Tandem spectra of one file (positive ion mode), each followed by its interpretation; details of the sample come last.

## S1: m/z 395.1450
395.1448 999 C21H24NaO6+ precursor
377.1339 436 C21H22NaO5+ (H2O lost)
363.1186 345 C20H20NaO5+ (CH4O lost)
377.1724 243
349.1395 237 C20H22NaO4+ (CH2O2 lost)
335.1226 204 C19H20NaO4+ (C2H4O2 lost)
363.1560 158
317.1110 143
345.1081 135
331.1241 106
321.1075 88 C18H18NaO4+ (C3H6O2 lost)
359.1201 88
321.1440 61 C19H22NaO3+ (C2H2O3 lost)
289.1190 60 C18H18NaO2+
303.0959 57
350.1229 55
335.1591 53
333.1493 50
359.1614 47
317.1494 46 C20H22NaO2+ (CH2O4 lost)
303.1287 46
334.1300 46
378.1180 45
345.1443 44
377.0883 43
349.1020 42 C19H18NaO5+ (C2H6O lost)
367.1519 41
349.1761 40
ID: Best ion formula, uncertain: C21H24NaO6+. This scan alone may not settle the call. Retention 175 s.

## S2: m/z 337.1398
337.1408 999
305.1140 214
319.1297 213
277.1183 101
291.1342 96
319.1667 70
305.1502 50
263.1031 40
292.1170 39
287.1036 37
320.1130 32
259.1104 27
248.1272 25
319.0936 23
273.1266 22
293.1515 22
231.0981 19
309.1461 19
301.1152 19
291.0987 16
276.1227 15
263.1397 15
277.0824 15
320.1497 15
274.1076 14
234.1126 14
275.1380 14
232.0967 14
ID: Neutral losses: H2O to 319.1297, CH4O to 305.1140, CH2O2 to 291.1342, C2H4O2 to 277.1183. Retention 186 s.

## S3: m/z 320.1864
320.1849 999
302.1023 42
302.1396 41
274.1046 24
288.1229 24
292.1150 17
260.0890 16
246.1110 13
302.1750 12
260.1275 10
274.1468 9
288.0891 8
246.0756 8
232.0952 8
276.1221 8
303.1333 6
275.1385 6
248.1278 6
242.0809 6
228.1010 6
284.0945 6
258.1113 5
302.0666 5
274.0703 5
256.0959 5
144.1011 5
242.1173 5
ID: Neutral losses: H2O to 302.1750. By mass alone: 144.1011 C7H14NO2+. Retention 177 s.

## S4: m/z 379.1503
379.1495 999 C21H24NaO5+ precursor
361.1400 145 C21H22NaO4+ (H2O lost)
347.1244 113 C20H20NaO4+ (CH4O lost)
333.1445 81 C20H22NaO3+ (CH2O2 lost)
361.1776 71
319.1289 69 C19H20NaO3+ (C2H4O2 lost)
347.1611 54
301.1183 36 C19H18NaO2+ (C2H6O3 lost)
361.1006 36
360.1424 31
329.1129 27
305.1138 25 C18H18NaO3+ (C3H6O2 lost)
360.1820 25
346.1304 25
315.1335 24 C20H20NaO2+ (CH2O2 + H2O lost)
334.1277 21
318.1352 20
351.1553 18 C20H24NaO4+ (CO lost)
343.1262 18
333.1065 18
315.0947 17
335.1599 17 C20H24NaO3+ (CO2 lost)
362.1601 17
272.1280 15
303.1329 14
362.1220 14
319.1664 14
319.0936 13 C18H16NaO4+ (C3H8O lost)
ID: Likely formula C21H24O5 ([M+Na]+, ion C21H24NaO5+). This scan alone may not settle the call. Retention 180 s.

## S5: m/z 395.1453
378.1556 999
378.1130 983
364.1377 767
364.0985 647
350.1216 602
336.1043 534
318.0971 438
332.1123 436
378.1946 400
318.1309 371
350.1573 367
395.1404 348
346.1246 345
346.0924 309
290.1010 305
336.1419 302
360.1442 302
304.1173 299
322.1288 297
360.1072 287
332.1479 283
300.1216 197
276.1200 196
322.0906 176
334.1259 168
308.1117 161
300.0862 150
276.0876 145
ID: Reads as calcium adduct ion (CaC15H28N2O6Na+). Retention 190 s.

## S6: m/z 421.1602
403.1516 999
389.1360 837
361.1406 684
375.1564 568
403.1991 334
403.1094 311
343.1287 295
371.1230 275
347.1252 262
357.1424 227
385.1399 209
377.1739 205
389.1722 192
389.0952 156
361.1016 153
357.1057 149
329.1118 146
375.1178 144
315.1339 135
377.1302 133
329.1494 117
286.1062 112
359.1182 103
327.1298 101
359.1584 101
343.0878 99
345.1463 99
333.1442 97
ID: Neutral losses: C2H6O to 375.1178, CH2O2 + H2O to 357.1424. Ranked ion formulas (unconfirmed): C20H30KO7+ (score 0.28, explains 63%). Retention 188 s.

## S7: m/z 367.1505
367.1511 999 C20H24NaO5+ precursor
349.1410 321 C20H22NaO4+ (H2O lost)
335.1257 239
307.1284 113 C18H20NaO3+ (C2H4O2 lost)
321.1457 104 C19H22NaO3+ (CH2O2 lost)
349.1779 101
335.1622 68
317.1137 60
293.1146 59 C17H18NaO3+ (C3H6O2 lost)
331.1299 55
289.1169 50
303.1329 45
349.1043 44
321.1093 43 C18H18NaO4+ (C2H6O lost)
348.1830 35
348.1381 33
350.1254 31
305.1504 30 C19H22NaO2+ (CH2O3 lost)
306.1344 29
334.1292 28
278.1400 25
321.1824 23
322.1288 23
350.1616 22
335.0881 22
261.1227 21
292.1196 19
348.1075 19
ID: Best ion formula, uncertain: C20H24NaO5+. This scan alone may not settle the call. Retention 185 s.

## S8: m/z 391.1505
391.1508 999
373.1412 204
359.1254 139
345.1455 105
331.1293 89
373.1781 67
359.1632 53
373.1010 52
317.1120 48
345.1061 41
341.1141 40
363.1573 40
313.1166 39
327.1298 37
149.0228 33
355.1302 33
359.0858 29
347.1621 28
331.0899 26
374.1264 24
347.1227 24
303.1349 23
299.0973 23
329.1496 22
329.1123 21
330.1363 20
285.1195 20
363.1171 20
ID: Likely metal adduct ion. Retention 184 s.

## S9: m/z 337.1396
337.1397 999 C16H21N2O6+ precursor
319.1284 204 C16H19N2O5+ (H2O lost)
305.1131 142 C15H17N2O5+ (CH4O lost)
277.1180 92 C14H17N2O4+ (C2H4O2 lost)
291.1327 88 C15H19N2O4+ (CH2O2 lost)
319.1653 54
305.1496 44
263.1035 32
287.1021 27 C15H15N2O4+ (CH6O2 lost)
292.1163 26 C15H18NO5+ (CH3NO lost)
320.1129 22
293.1491 21 C15H21N2O4+ (CO2 lost)
301.1158 21 C16H17N2O4+ (2 H2O lost)
319.0914 21
291.0968 19 C14H15N2O5+ (C2H6O lost)
259.1102 19
309.1453 19
248.1277 19 C14H18NO3+ (C2H3NO3 lost)
276.1232 18
305.0783 16
275.1381 15 C15H19N2O3+ (CH2O3 lost)
273.1174 14
124.0748 13 C7H10NO+
263.1383 13 C14H19N2O3+ (C2H2O3 lost)
302.1014 12 C16H16NO5+ (H2O + NH3 lost)
246.1105 12 C14H16NO3+ (C2H5NO3 lost)
274.1066 12 C15H16NO4+ (CH5NO2 lost)
295.1288 11 C14H19N2O5+ (C2H2O lost)
ID: Best ion formula, uncertain: C16H21N2O6+. Retention 173 s.

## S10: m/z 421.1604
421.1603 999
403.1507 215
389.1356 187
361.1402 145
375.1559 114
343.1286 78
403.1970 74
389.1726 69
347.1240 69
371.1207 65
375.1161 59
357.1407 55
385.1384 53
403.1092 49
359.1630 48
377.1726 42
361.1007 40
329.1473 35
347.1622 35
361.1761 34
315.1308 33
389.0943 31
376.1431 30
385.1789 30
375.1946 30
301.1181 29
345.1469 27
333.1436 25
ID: Neutral losses: 2 H2O to 385.1384. Retention 192 s.

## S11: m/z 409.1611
409.1610 999 C22H26NaO6+ precursor
391.1512 350 C22H24NaO5+ (H2O lost)
377.1359 339 C21H22NaO5+ (CH4O lost)
363.1558 174 C21H24NaO4+ (CH2O2 lost)
349.1402 158 C20H22NaO4+ (C2H4O2 lost)
359.1252 127
331.1297 118 C20H20NaO3+ (C2H6O3 lost)
335.1245 112 C19H20NaO4+ (C3H6O2 lost)
373.1409 103
345.1457 95 C21H22NaO3+ (CH2O2 + H2O lost)
391.1893 92
391.1112 89
363.1177 86 C20H20NaO5+ (C2H6O lost)
377.1731 81
377.0967 56
345.1073 55
347.1607 55 C21H24NaO3+ (CH2O3 lost)
317.1130 55 C19H18NaO3+ (C3H8O3 lost)
349.1017 53
364.1406 46
303.1317 45
331.0912 42
346.1284 41
313.1161 40
376.1440 40
390.1576 38
335.1619 36 C22H23O3+ (H3NaO3 lost)
347.1168 31
ID: Best ion formula, uncertain: C22H26NaO6+. This scan alone may not settle the call. Retention 183 s.

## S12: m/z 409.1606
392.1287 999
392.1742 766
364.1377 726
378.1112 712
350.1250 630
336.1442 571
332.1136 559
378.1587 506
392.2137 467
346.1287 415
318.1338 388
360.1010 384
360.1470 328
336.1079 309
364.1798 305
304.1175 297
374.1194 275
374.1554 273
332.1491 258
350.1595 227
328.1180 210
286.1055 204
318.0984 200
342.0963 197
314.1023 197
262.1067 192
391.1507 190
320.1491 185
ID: Reads as calcium adduct ion (CaC16H30N2O6Na+). Retention 196 s.

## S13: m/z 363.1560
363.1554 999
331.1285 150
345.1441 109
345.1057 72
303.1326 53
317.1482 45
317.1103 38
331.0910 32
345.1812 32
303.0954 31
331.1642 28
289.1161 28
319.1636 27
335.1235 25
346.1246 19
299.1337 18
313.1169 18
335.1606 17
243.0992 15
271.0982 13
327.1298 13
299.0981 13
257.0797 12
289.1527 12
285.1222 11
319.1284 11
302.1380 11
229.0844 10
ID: Best ion formula, uncertain: C19H19N6O2+. Another ion of the same compound would help confirm this. Retention 181 s.

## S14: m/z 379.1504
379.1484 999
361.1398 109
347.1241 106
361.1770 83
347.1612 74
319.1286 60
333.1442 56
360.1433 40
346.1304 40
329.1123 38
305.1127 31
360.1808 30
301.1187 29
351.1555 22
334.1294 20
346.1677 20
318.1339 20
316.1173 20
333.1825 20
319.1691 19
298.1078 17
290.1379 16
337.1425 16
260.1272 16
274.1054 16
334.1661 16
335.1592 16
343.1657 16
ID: Best ion formula, uncertain: C21H24NaO5+. This scan alone may not settle the call. Retention 199 s.

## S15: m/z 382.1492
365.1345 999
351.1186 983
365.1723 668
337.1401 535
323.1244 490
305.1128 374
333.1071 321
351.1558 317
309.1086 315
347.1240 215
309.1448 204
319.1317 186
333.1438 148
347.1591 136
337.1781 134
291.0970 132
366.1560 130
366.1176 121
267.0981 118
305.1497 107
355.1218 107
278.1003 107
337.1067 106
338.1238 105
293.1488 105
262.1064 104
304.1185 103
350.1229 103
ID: Likely metal adduct ion. Retention 174 s.

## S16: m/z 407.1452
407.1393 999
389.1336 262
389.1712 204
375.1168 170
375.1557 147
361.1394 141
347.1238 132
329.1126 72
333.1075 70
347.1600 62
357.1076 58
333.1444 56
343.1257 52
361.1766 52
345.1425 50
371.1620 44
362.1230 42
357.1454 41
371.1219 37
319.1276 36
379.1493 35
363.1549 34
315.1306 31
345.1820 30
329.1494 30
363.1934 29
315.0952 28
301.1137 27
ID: Neutral losses: H2O to 389.1336, CH2O2 to 361.1394, C2H4O2 to 347.1238, C2H2O3 to 333.1444. Retention 187 s.

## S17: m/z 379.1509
379.1482 999 C21H24NaO5+ precursor
361.1382 174 C21H22NaO4+ (H2O lost)
347.1232 124 C20H20NaO4+ (CH4O lost)
333.1433 85 C20H22NaO3+ (CH2O2 lost)
361.1760 58
319.1279 56 C19H20NaO3+ (C2H4O2 lost)
347.1592 44
360.1448 36
329.1135 31
301.1173 29 C19H18NaO2+ (C2H6O3 lost)
333.1063 25
317.1475 25
361.1001 24
335.1589 23
332.1498 22
315.1320 21
343.1275 21
318.1327 19
351.1582 19
291.1328 19
360.1800 19
346.1304 19
305.1113 18
343.1684 17
319.0907 17
316.1141 17
305.1484 17
334.1272 16
ID: Likely formula C21H24O5 ([M+Na]+, ion C21H24NaO5+). This scan alone may not settle the call. Retention 181 s.

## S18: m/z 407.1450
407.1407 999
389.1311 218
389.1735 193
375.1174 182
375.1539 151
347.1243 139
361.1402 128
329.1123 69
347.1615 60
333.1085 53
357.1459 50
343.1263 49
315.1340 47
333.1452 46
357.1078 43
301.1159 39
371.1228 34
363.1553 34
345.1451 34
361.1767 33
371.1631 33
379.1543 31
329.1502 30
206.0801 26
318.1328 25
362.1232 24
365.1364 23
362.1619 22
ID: Neutral losses: CH4O to 375.1174, 2 H2O to 371.1228, CO2 to 363.1553, C2H4O2 to 347.1243. Retention 198 s.

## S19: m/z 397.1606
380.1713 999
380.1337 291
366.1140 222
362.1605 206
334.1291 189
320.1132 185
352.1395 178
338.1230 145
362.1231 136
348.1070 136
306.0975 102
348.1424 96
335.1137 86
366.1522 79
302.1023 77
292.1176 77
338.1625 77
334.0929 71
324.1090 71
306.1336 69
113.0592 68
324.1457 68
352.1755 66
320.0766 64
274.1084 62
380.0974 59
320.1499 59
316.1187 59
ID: Neutral losses: NH3 to 380.1337, H2O + NH3 to 362.1231, CH3NO to 352.1395, C3H9NO2 to 306.0975. By mass alone: 113.0592 C6H9O2+. Retention 172 s.

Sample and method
Source given for the study: environmental samples
MS platform: Q Exactive
Sample: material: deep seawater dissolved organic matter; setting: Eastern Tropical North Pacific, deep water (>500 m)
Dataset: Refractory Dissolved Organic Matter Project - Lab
